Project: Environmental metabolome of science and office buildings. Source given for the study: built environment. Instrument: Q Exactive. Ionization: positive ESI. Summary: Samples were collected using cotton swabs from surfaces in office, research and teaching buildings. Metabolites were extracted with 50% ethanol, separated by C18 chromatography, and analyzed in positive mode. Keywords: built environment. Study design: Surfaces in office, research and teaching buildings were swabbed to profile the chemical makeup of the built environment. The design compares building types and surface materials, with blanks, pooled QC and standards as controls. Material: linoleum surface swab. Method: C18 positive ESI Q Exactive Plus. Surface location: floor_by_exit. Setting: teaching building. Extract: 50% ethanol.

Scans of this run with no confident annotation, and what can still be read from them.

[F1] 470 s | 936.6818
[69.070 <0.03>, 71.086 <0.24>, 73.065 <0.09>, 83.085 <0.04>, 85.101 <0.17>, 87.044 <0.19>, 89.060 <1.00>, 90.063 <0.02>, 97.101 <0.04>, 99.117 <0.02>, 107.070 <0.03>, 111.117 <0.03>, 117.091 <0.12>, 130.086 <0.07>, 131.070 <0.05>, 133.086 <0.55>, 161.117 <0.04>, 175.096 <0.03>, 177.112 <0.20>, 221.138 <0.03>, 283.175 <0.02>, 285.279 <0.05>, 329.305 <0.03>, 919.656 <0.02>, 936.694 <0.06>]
Main product ions: 177.112 C8H17O4+, 133.086 C6H13O3+, 89.060 C4H9O2+, 71.086 C5H11+. Tentatively CCCCCCCCCCCCCCOCCOCCOCCOCCOCCOCCOCCOCCOCCOCCOCCOCCOCCOCCOCCOCCO or a related isomer (C46H94O17, [M+NH4]+). Estimated probability 0.52.
Structure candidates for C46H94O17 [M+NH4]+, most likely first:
- CCCCCCCCCCCCCCOCCOCCOCCOCCOCCOCCOCCOCCOCCOCCOCCOCCOCCOCCOCCOCCO: 0.41
- not listed: 0.59

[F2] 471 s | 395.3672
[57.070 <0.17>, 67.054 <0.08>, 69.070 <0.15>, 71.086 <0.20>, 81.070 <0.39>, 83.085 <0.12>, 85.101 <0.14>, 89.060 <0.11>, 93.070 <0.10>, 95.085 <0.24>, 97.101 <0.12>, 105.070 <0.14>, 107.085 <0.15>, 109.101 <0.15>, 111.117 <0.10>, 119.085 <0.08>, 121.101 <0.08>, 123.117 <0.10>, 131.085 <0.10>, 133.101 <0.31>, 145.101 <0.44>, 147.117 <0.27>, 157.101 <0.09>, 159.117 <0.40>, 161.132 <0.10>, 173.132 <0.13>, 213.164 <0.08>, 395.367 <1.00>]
Fragments: 159.117 C12H15+, 145.101 C11H13+. Likely formula C29H50O2 ([M+H-2H2O]+, ion C29H47+). Estimated probability 0.86.

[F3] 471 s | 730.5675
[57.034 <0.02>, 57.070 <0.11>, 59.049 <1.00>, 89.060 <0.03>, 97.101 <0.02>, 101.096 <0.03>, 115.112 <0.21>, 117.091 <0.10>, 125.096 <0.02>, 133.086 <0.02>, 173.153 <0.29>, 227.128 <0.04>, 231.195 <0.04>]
Fragment formulas: 173.153 C10H21O2+, 59.049 C3H7O+. Likely formula C37H76O12 ([M+NH4]+, ion C37H80NO12+). Likely class: Organooxygen compounds. Estimated probability 0.79.
Structure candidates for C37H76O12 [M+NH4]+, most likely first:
- CCCCOCC(C)OCC(C)OCC(C)OCC(C)OCC(C)OCC(C)OCC(C)OCC(C)OCC(C)OCC(C)OCC(C)O: 0.20
- CCCCOC(C)COC(C)COC(C)COC(C)COC(C)COC(C)COC(C)COC(C)COC(C)COC(C)COC(C)CO: 0.11
- not listed: 0.69

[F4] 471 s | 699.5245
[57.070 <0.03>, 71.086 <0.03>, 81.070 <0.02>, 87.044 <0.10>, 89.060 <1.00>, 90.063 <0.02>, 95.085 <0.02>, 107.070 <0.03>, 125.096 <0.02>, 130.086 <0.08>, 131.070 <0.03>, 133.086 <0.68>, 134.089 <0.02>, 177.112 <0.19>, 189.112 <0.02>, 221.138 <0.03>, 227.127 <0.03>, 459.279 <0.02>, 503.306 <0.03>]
Fragments: 177.112 C8H17O4+, 133.086 C6H13O3+, 89.060 C4H9O2+, 87.044 C4H7O2+. Tentatively CCCCCCCCCCCCCCOCCOCCOCCOCCOCCOCCOCCOCCOCCOCCOCCO or a related isomer (C36H74O12, [M+H]+). Estimated probability 0.59.
Structure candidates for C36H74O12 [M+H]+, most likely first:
- CCCCCCCCCCCCCCOCCOCCOCCOCCOCCOCCOCCOCCOCCOCCOCCO: 0.59
- not listed: 0.41

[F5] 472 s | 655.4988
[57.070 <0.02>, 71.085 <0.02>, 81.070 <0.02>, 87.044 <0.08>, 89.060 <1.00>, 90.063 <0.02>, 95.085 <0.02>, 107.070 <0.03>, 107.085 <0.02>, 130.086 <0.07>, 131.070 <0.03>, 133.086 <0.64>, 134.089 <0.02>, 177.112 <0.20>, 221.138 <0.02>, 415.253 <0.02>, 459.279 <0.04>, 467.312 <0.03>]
Peaks explained: 177.112 C8H17O4+, 133.086 C6H13O3+, 89.060 C4H9O2+. Tentatively CCCCCCCCCCCCCCOCCOCCOCCOCCOCCOCCOCCOCCOCCOCCO or a related isomer (C34H70O11, [M+H]+). Likely class: Organooxygen compounds. Estimated probability 0.54.
Structure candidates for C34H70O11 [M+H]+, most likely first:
- CCCCCCCCCCCCCCOCCOCCOCCOCCOCCOCCOCCOCCOCCOCCO: 0.54
- not listed: 0.46

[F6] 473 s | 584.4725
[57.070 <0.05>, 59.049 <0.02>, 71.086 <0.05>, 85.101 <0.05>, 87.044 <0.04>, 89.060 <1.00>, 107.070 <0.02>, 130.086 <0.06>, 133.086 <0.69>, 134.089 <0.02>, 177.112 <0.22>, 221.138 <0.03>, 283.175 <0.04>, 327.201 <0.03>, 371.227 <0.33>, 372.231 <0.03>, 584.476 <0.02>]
Tentatively CCCCCCCCCCCCCCOCCOCCOCCOCCOCCOCCOCCOCCO or a related isomer (C30H62O9, [M+NH4]+). Estimated probability 0.59.
Structure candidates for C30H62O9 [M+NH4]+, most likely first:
- CCCCCCCCCCCCCCOCCOCCOCCOCCOCCOCCOCCOCCO: 0.59
- not listed: 0.41

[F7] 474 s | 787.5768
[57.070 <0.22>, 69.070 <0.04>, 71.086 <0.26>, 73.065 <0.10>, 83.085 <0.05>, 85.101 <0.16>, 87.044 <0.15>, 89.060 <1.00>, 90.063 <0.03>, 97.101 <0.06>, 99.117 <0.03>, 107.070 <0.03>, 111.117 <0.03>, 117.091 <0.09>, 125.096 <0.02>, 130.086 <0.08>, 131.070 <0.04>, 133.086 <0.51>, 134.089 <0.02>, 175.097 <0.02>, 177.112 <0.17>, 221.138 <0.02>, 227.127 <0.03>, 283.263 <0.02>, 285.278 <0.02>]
Fragments: 177.112 C8H17O4+, 133.086 C6H13O3+, 89.060 C4H9O2+, 85.101 C6H13+, 71.086 C5H11+, 57.070 C4H9+. Tentatively CCCCCCCCCCCCCCOCCOCCOCCOCCOCCOCCOCCOCCOCCOCCOCCOCCOCCO or a related isomer (C40H82O14, [M+H]+). Estimated probability 0.52.
Structure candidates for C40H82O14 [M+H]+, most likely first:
- CCCCCCCCCCCCCCOCCOCCOCCOCCOCCOCCOCCOCCOCCOCCOCCOCCOCCO: 0.41
- not listed: 0.59

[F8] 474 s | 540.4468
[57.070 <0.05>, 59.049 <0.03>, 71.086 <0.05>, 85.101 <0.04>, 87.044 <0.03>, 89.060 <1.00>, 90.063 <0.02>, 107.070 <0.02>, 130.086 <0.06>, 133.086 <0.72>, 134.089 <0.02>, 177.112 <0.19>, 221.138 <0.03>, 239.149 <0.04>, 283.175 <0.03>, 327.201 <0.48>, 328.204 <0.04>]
Assigned ions: 327.201 C14H31O8+, 85.101 C6H13+, 71.086 C5H11+, 57.070 C4H9+. Tentatively CCCCCCCCCCCCCCOCCOCCOCCOCCOCCOCCOCCO or a related isomer (C28H58O8, [M+NH4]+). Estimated probability 0.60.
Structure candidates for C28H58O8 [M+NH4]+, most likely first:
- CCCCCCCCCCCCCCOCCOCCOCCOCCOCCOCCOCCO: 0.60
- not listed: 0.40

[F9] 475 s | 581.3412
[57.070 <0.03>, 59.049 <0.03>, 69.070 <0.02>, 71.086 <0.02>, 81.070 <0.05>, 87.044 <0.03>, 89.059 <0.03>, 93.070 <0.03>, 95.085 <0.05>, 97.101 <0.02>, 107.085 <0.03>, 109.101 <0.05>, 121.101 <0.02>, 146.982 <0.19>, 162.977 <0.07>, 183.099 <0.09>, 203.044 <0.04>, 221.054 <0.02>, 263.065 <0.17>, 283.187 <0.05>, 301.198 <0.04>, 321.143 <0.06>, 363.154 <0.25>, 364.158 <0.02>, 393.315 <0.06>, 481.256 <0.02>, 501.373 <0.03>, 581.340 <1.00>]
Low-mass fragments fit 109.101 C8H13+, 107.085 C8H11+, 95.085 C7H11+, 89.059 C4H9O2+, 87.044 C4H7O2+, 81.070 C6H9+, 59.049 C3H7O+, 57.070 C4H9+. No formula scored well. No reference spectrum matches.

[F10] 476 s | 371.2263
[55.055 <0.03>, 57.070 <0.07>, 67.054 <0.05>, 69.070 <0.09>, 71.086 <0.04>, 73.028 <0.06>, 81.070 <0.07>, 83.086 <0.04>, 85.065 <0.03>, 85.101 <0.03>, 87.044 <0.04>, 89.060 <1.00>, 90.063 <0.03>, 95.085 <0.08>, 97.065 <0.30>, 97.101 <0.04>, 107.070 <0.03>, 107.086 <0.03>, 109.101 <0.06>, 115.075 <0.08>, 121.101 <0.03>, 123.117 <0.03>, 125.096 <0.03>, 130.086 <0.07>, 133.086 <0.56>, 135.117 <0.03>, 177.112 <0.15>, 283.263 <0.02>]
Likely Octaethylene glycol, OCCOCCOCCOCCOCCOCCOCCOCCO (C16H34O9, [M+H]+). A better scan would help confirm this. Estimated probability 0.81.
Structure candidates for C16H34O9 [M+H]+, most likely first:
- Octaethylene glycol, OCCOCCOCCOCCOCCOCCOCCOCCO: 0.81
- not listed: 0.19

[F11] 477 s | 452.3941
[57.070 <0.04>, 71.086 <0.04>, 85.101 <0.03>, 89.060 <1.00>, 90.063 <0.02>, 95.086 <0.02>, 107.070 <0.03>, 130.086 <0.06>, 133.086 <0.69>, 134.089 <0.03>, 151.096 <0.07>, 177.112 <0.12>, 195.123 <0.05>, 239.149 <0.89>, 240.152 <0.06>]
Assigned ions: 239.149 C10H23O6+, 195.123 C8H19O5+, 151.096 C6H15O4+. Likely CCCCCCCCCCCCCCOCCOCCOCCOCCOCCO or a close isomer (C24H50O6, [M+NH4]+). Likely class: Organooxygen compounds. Estimated probability 0.75.
Structure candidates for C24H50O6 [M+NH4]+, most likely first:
- CCCCCCCCCCCCCCOCCOCCOCCOCCOCCO: 0.75
- not listed: 0.25

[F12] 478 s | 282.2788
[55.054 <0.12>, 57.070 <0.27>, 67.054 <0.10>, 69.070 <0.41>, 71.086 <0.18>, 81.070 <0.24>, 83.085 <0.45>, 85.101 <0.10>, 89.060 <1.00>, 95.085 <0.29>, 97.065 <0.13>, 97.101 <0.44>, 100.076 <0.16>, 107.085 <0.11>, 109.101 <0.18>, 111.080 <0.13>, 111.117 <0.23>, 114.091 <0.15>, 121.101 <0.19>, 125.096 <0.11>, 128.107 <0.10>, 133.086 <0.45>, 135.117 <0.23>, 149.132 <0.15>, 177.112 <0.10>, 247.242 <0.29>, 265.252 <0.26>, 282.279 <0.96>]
Precursor loses NH3 to 265.252, H2O + NH3 to 247.242. Peaks explained: 247.242 C18H31+, 97.101 C7H13+, 95.085 C7H11+, 83.085 C6H11+, 69.070 C5H9+, 57.070 C4H9+. Ion formula C18H36NO+; adduct and structure open. Estimated probability 1.00.

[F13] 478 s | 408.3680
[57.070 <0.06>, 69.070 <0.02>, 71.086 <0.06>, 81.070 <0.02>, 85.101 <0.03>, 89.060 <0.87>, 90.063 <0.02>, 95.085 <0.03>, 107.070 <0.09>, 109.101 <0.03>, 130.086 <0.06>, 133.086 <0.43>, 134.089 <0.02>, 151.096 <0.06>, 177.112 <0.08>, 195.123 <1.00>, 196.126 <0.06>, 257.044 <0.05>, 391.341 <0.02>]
Tentatively 2-[2-[2-(2-tetradecoxyethoxy)ethoxy]ethoxy]ethanol, CCCCCCCCCCCCCCOCCOCCOCCOCCO or a related isomer (C22H46O5, [M+NH4]+). Likely class: Organooxygen compounds. Estimated probability 0.62.
Structure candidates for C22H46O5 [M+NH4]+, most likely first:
- 2-[2-[2-(2-tetradecoxyethoxy)ethoxy]ethoxy]ethanol, CCCCCCCCCCCCCCOCCOCCOCCOCCO: 0.62
- not listed: 0.38

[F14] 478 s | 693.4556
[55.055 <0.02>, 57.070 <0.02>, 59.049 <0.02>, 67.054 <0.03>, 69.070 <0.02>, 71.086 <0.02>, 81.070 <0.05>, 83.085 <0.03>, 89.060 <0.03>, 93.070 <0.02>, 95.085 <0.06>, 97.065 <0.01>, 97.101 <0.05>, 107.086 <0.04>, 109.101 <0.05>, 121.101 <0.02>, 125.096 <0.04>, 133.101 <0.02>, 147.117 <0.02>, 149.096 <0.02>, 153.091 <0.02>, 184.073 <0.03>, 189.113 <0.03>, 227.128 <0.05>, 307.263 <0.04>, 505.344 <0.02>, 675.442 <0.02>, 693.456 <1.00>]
Formula candidates: C39H65O10+ (score 0.85, explains 96%). Top candidate: [M+H]+ of C39H64O10. Under C39H65O10+: peaks explained: 109.101 C8H13+, 95.085 C7H11+. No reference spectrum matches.

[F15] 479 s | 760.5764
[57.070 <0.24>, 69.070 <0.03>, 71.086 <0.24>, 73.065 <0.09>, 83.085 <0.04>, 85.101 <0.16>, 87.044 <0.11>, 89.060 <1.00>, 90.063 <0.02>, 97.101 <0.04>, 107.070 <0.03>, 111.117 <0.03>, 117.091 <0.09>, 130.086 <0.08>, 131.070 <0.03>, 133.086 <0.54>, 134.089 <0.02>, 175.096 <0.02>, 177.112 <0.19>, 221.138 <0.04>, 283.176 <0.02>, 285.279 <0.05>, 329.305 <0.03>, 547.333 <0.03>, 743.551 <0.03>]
Fragments: 133.086 C6H13O3+, 89.060 C4H9O2+, 71.086 C5H11+, 57.070 C4H9+. Tentatively CCCCCCCCCCCCCCOCCOCCOCCOCCOCCOCCOCCOCCOCCOCCOCCOCCO or a related isomer (C38H78O13, [M+NH4]+). Estimated probability 0.53.
Structure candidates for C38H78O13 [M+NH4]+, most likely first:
- CCCCCCCCCCCCCCOCCOCCOCCOCCOCCOCCOCCOCCOCCOCCOCCOCCO: 0.53
- not listed: 0.47

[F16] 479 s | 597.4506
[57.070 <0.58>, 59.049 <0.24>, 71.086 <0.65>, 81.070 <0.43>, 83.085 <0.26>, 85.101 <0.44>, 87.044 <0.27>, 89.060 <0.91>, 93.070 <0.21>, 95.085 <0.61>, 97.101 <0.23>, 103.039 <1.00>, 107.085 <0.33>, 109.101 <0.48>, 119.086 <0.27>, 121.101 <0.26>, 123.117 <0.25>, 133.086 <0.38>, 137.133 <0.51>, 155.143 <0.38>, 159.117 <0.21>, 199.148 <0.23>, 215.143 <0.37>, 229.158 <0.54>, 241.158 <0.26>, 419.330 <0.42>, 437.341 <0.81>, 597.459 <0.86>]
Low-mass fragments fit 137.133 C10H17+, 109.101 C8H13+, 103.039 C4H7O3+, 95.085 C7H11+, 89.060 C4H9O2+, 85.101 C6H13+, 71.086 C5H11+, 57.070 C4H9+. Commonly read as 89.060 (polyethylene glycol unit), though other structures fit. No formula scored well. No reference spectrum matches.

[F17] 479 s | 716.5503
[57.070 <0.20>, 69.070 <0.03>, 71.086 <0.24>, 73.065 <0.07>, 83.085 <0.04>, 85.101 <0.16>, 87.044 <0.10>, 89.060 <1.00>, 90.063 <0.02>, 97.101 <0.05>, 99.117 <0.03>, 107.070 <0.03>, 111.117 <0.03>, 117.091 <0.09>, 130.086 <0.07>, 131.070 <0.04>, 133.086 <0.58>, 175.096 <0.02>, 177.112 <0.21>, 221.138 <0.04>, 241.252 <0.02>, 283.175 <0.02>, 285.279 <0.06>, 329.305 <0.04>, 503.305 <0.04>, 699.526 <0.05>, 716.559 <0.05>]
Assigned ions: 177.112 C8H17O4+, 133.086 C6H13O3+, 89.060 C4H9O2+, 71.086 C5H11+. Tentatively CCCCCCCCCCCCCCOCCOCCOCCOCCOCCOCCOCCOCCOCCOCCOCCO or a related isomer (C36H74O12, [M+NH4]+). Estimated probability 0.56.
Structure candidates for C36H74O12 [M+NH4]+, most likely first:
- CCCCCCCCCCCCCCOCCOCCOCCOCCOCCOCCOCCOCCOCCOCCOCCO: 0.56
- not listed: 0.44

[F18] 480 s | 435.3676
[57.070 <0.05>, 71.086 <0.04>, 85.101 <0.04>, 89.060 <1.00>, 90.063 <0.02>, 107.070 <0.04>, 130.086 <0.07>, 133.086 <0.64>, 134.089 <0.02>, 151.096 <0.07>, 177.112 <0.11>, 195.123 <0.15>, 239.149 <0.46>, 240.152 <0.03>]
Peaks explained: 239.149 C10H23O6+, 195.123 C8H19O5+, 151.096 C6H15O4+, 71.086 C5H11+, 57.070 C4H9+. Tentatively CCCCCCCCCCCCCCOCCOCCOCCOCCOCCO or a related isomer (C24H50O6, [M+H]+). Likely class: Organooxygen compounds. Estimated probability 0.51.
Structure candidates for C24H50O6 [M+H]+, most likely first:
- CCCCCCCCCCCCCCOCCOCCOCCOCCOCCO: 0.51
- not listed: 0.49

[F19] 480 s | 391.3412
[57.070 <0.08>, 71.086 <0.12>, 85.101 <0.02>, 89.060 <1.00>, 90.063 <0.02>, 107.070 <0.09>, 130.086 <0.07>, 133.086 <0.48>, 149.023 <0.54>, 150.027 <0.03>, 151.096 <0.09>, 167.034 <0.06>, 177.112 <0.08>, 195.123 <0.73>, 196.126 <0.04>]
Peaks explained: 195.123 C8H19O5+, 151.096 C6H15O4+, 107.070 C4H11O3+, 71.086 C5H11+, 57.070 C4H9+. Tentatively 2-[2-[2-(2-tetradecoxyethoxy)ethoxy]ethoxy]ethanol, CCCCCCCCCCCCCCOCCOCCOCCOCCO or a related isomer (C22H46O5, [M+H]+). Estimated probability 0.65.
Structure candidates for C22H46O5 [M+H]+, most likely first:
- 2-[2-[2-(2-tetradecoxyethoxy)ethoxy]ethoxy]ethanol, CCCCCCCCCCCCCCOCCOCCOCCOCCO: 0.65
- not listed: 0.35
